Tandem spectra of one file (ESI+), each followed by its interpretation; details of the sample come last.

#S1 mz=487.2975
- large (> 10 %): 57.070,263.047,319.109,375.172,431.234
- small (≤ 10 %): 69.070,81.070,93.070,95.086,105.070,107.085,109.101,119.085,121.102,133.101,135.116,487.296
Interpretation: Tentative composition C29H44O4P+. Retention 7.2 min.
Chance of each structure for C29H43O4P [M+H]+: CC(C)(C)c1cc2c(c(C(C)(C)C)c1)OP(=O)(O)Oc1c(cc(C(C)(C)C)cc1C(C)(C)C)C2 (0.30) | COP1(=O)Oc2c(cc(C(C)(C)C)cc2C(C)(C)C)-c2cc(C(C)(C)C)cc(C(C)(C)C)c2O1 (0.05) | CC(C)(C)c1ccc2c(C(C)(C)C)c1Cc1c(C(C)(C)C)ccc(c1C(C)(C)C)OP(=O)(O)O2 (0.04) | CC(C)(C)c1cc(C(C)(C)C)c2cc1Cc1cc(c(C(C)(C)C)cc1C(C)(C)C)OP(=O)(O)O2 (0.04) | something else (0.57)
Peaks: 57.070 C4H9+ | 95.086 C7H11+ | 263.047 C13H12O4P+ | 319.109 C17H20O4P+ | 375.172 C21H28O4P+ | 431.234 C25H36O4P+ (loss of C4H8) | 487.296 C29H44O4P+ (precursor)

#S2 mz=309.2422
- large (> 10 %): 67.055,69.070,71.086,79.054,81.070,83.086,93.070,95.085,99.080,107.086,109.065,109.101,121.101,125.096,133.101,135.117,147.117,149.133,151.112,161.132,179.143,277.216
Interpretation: Likely the lipid FA 18:3;O methyl ester (C19H32O3, [M+H]+). Retention 7.3 min.
Peaks: 67.055 C5H7+ | 69.070 C5H9+ | 71.086 C5H11+ | 79.054 C6H7+ | 81.070 C6H9+ | 83.086 C6H11+ | 93.070 C7H9+ | 95.085 C7H11+ | 99.080 C6H11O+ | 107.086 C8H11+ | 109.065 C7H9O+ | 109.101 C8H13+ | 125.096 C8H13O+ | 149.133 C11H17+ | 151.112 C10H15O+ | 179.143 C12H19O+ | 277.216 C18H29O2+ (loss of CH4O)

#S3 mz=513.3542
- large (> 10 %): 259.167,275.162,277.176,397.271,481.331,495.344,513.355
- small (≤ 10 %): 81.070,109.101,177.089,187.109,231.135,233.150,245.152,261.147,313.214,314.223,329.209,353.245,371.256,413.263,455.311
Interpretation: Losses from the precursor: H2O to 495.344. Low-mass fragments fit 109.101 C8H13+, 81.070 C6H9+. Retention 7.6 min.

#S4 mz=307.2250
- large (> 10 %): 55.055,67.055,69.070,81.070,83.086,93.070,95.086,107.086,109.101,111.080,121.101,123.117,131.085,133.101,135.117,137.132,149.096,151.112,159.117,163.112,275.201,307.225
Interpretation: Tentative composition C17H32NaO3+. Another ion of the same compound would help confirm this. Retention 7.5 min.
Peaks: 55.055 C4H7+ | 67.055 C5H7+ | 69.070 C5H9+ | 81.070 C6H9+ | 83.086 C6H11+ | 93.070 C7H9+ | 95.086 C7H11+ | 107.086 C8H11+ | 109.101 C8H13+ | 111.080 C7H11O+ | 137.132 C10H17+ | 149.096 C10H13O+ | 151.112 C10H15O+ | 163.112 C11H15O+ | 307.225 C17H32NaO3+ (precursor)

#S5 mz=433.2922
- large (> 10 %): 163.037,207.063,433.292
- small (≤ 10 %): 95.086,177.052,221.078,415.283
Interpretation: Tentative composition C24H42NaO5+. Retention 7.2 min.
Chance of each structure for C24H42O5 [M+Na]+: CC(C)C(CC=C1CC(CO)(COC(=O)CC(C(C)C)C(C)C)OC1=O)C(C)C (0.28) | something else (0.72)
Peaks: 163.037 C7H8NaO3+ | 177.052 C8H10NaO3+ | 207.063 C9H12NaO4+ | 221.078 C10H14NaO4+ | 433.292 C24H42NaO5+ (precursor)

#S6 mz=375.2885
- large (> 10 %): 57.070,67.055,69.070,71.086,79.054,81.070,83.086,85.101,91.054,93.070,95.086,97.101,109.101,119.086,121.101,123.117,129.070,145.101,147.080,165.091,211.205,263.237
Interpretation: Tentative composition C24H39O3+. Retention 7.2 min.
Peaks: 57.070 C4H9+ | 67.055 C5H7+ | 69.070 C5H9+ | 71.086 C5H11+ | 79.054 C6H7+ | 81.070 C6H9+ | 83.086 C6H11+ | 85.101 C6H13+ | 91.054 C7H7+ | 93.070 C7H9+ | 95.086 C7H11+ | 97.101 C7H13+ | 109.101 C8H13+ | 119.086 C9H11+ | 129.070 C10H9+ | 147.080 C10H11O+ | 165.091 C10H13O2+ | 211.205 C14H27O+ | 263.237 C18H31O+

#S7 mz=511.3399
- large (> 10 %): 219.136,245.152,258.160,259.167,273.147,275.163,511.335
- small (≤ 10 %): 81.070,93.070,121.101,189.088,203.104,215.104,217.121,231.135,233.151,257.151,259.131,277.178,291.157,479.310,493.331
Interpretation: Low-mass fragments fit 93.070 C7H9+, 81.070 C6H9+. Retention 7.6 min.

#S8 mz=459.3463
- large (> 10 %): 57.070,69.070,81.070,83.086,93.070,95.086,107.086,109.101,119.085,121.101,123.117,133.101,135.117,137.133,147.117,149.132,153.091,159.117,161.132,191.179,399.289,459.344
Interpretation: Formula candidates: C29H47O4+ (score 0.90, explains 100%). If C29H47O4+: fragments: 399.289 C26H39O3+, 191.179 C14H23+, 153.091 C9H13O2+, 149.132 C11H17+, 137.133 C10H17+, 119.085 C9H11+, 109.101 C8H13+, 107.086 C8H11+, 95.086 C7H11+, 93.070 C7H9+, 83.086 C6H11+, 81.070 C6H9+, 69.070 C5H9+, 57.070 C4H9+. Retention 7.2 min.

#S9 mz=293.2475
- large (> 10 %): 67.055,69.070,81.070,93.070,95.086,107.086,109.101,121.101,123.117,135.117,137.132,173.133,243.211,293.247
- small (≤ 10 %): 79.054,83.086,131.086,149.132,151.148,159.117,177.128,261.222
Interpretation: A weak lead: FA 18:3 methyl ester, C19H32O2, [M+H]+. Retention 7.4 min.
Peaks: 67.055 C5H7+ | 69.070 C5H9+ | 79.054 C6H7+ | 81.070 C6H9+ | 83.086 C6H11+ | 93.070 C7H9+ | 95.086 C7H11+ | 107.086 C8H11+ | 109.101 C8H13+ | 137.132 C10H17+ | 149.132 C11H17+ | 151.148 C11H19+ | 177.128 C12H17O+ | 243.211 C18H27+ (loss of CH6O2) | 261.222 C18H29O+ (loss of CH4O) | 293.247 C19H33O2+ (precursor)

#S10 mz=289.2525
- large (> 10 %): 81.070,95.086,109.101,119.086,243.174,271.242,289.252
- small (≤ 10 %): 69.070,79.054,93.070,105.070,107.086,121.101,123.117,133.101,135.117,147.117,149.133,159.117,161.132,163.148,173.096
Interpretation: The ion is C20H33O+. Retention 7.2 min.
Peaks: 69.070 C5H9+ | 79.054 C6H7+ | 81.070 C6H9+ | 93.070 C7H9+ | 95.086 C7H11+ | 105.070 C8H9+ | 107.086 C8H11+ | 109.101 C8H13+ | 119.086 C9H11+ | 149.133 C11H17+ | 163.148 C12H19+ | 271.242 C20H31+ (loss of H2O) | 289.252 C20H33O+ (precursor)

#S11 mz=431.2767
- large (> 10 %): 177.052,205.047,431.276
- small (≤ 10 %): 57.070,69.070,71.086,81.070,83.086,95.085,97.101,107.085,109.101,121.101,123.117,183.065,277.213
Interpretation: Tentative composition C24H40NaO5+. Retention 7.5 min.
Peaks: 69.070 C5H9+ | 95.085 C7H11+ | 109.101 C8H13+ | 177.052 C8H10NaO3+ | 205.047 C9H10NaO4+ | 431.276 C24H40NaO5+ (precursor)

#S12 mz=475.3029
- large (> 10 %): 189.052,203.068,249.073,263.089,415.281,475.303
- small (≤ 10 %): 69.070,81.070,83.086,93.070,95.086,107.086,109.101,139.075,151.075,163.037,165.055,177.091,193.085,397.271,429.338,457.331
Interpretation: Formula candidates: C26H44NaO6+ (score 0.14, explains 93%). Losses from the precursor: C2H4O2 to 415.281. Low-mass fragments fit 95.086 C7H11+. Retention 7.7 min.

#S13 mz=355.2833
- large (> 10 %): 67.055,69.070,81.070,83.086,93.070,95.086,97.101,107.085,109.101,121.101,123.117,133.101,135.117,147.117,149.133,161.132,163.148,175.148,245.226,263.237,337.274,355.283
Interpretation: Ion C21H39O4+, likely [M+H]+ of C21H38O4; structure open. Retention 7.4 min.
Peaks: 67.055 C5H7+ | 69.070 C5H9+ | 81.070 C6H9+ | 83.086 C6H11+ | 93.070 C7H9+ | 95.086 C7H11+ | 97.101 C7H13+ | 107.085 C8H11+ | 109.101 C8H13+ | 149.133 C11H17+ | 163.148 C12H19+ | 175.148 C13H19+ | 245.226 C18H29+ | 263.237 C18H31O+ (loss of C3H8O3) | 337.274 C21H37O3+ (loss of H2O) | 355.283 C21H39O4+ (precursor)

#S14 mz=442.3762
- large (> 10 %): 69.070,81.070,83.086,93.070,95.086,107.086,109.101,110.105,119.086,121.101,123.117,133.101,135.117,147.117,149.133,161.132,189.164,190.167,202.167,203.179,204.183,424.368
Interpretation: The ion is C30H49O2+. Class: Prenol lipids. The selected precursor is its M+1 isotope peak. Retention 7.8 min.

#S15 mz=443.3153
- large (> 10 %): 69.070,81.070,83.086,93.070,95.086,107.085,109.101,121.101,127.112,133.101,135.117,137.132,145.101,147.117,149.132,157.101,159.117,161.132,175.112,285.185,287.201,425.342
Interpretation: Tentative composition C28H43O4+. This scan alone may not settle the call. Retention 7.3 min.
Peaks: 69.070 C5H9+ | 81.070 C6H9+ | 83.086 C6H11+ | 93.070 C7H9+ | 95.086 C7H11+ | 107.085 C8H11+ | 109.101 C8H13+ | 127.112 C8H15O+ | 137.132 C10H17+ | 149.132 C11H17+ | 157.101 C12H13+ | 175.112 C12H15O+ | 285.185 C19H25O2+ | 287.201 C19H27O2+

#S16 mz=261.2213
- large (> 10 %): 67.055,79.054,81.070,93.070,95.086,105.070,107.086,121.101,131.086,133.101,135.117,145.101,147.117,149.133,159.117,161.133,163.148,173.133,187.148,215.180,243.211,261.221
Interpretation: A weak lead: FA 18:3, C18H30O2, [M+H-H2O]+. Retention 7.6 min.
Peaks: 67.055 C5H7+ | 79.054 C6H7+ | 81.070 C6H9+ | 93.070 C7H9+ | 95.086 C7H11+ | 105.070 C8H9+ | 107.086 C8H11+ | 149.133 C11H17+ | 163.148 C12H19+ (loss of C6H10O) | 173.133 C13H17+ (loss of C5H12O) | 187.148 C14H19+ (loss of C4H10O) | 215.180 C16H23+ (loss of C2H6O) | 243.211 C18H27+ (loss of H2O) | 261.221 C18H29O+ (precursor)

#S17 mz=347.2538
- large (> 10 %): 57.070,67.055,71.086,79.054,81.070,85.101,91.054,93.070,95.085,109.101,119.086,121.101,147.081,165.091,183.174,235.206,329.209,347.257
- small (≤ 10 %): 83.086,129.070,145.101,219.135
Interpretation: Low-mass fragments fit 129.070 C10H9+, 119.086 C9H11+, 109.101 C8H13+, 95.085 C7H11+, 93.070 C7H9+, 91.054 C7H7+, 85.101 C6H13+, 83.086 C6H11+, 81.070 C6H9+, 79.054 C6H7+, 71.086 C5H11+, 67.055 C5H7+. Possible markers: 91.054 (benzyl or tropylium). Retention 7.4 min.

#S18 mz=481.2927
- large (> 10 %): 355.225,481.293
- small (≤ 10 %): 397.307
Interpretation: Ion C28H42NaO5+, likely [M+Na]+ of C28H42O5; structure open. Class: Prenol lipids. This scan alone may not settle the call. Retention 7.8 min.
Chance of each structure for C28H42O5 [M+Na]+: Chaxine B, CC(C)C(C)C=CC(C)C1CCC2C(=CC(=O)OC3(C)CCC(O)CC3=O)C(=O)CCC21C (0.29) | CC(C)C(C)C=CC(C)C1CCC2C(=CC(=O)OC3CCC(C)(O)C(=O)C3)C(=O)CCC21C (0.04) | something else (0.67)
Peaks: 355.225 C21H32NaO3+ | 481.293 C28H42NaO5+ (precursor)

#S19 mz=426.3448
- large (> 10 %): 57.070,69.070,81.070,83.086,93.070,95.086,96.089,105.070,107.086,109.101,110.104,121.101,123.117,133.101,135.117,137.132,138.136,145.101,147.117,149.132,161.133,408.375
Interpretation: The ion is C29H45O2+. The selected precursor is its M+1 isotope peak. Retention 7.8 min.

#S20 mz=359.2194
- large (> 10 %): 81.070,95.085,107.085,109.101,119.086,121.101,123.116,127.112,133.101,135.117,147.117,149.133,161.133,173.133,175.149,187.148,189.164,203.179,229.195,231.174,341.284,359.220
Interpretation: Tentative composition C20H32NaO4+. Retention 7.3 min.
Peaks: 81.070 C6H9+ | 95.085 C7H11+ | 107.085 C8H11+ | 109.101 C8H13+ | 119.086 C9H11+ | 127.112 C8H15O+ | 149.133 C11H17+ | 173.133 C13H17+ | 175.149 C13H19+ | 187.148 C14H19+ | 189.164 C14H21+ | 203.179 C15H23+ | 229.195 C17H25+ | 231.174 C16H23O+ | 359.220 C20H32NaO4+ (precursor)

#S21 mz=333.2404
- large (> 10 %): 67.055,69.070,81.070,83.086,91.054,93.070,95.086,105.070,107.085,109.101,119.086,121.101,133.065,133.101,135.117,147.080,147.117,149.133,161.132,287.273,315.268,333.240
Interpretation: Tentative composition C19H34NaO3+. Another ion of the same compound would help confirm this. Retention 7.4 min.
Peaks: 67.055 C5H7+ | 69.070 C5H9+ | 81.070 C6H9+ | 83.086 C6H11+ | 91.054 C7H7+ | 93.070 C7H9+ | 95.086 C7H11+ | 105.070 C8H9+ | 107.085 C8H11+ | 109.101 C8H13+ | 119.086 C9H11+ | 133.065 C9H9O+ | 147.080 C10H11O+ | 149.133 C11H17+ | 333.240 C19H34NaO3+ (precursor)

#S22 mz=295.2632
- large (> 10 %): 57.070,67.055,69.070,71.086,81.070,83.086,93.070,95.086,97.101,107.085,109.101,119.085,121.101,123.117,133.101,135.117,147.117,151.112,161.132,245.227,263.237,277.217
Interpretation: A weak lead: FA 18:1;O methyl ester, C19H36O3, [M+H-H2O]+. Retention 7.7 min.
Peaks: 57.070 C4H9+ | 67.055 C5H7+ | 69.070 C5H9+ | 71.086 C5H11+ | 81.070 C6H9+ | 83.086 C6H11+ | 93.070 C7H9+ | 95.086 C7H11+ | 97.101 C7H13+ | 107.085 C8H11+ | 109.101 C8H13+ | 119.085 C9H11+ | 151.112 C10H15O+ | 245.227 C18H29+ (loss of CH6O2) | 263.237 C18H31O+ (loss of CH4O)

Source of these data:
Source given for the study: environmental samples
Mass spectrometer: Q Exactive
Method: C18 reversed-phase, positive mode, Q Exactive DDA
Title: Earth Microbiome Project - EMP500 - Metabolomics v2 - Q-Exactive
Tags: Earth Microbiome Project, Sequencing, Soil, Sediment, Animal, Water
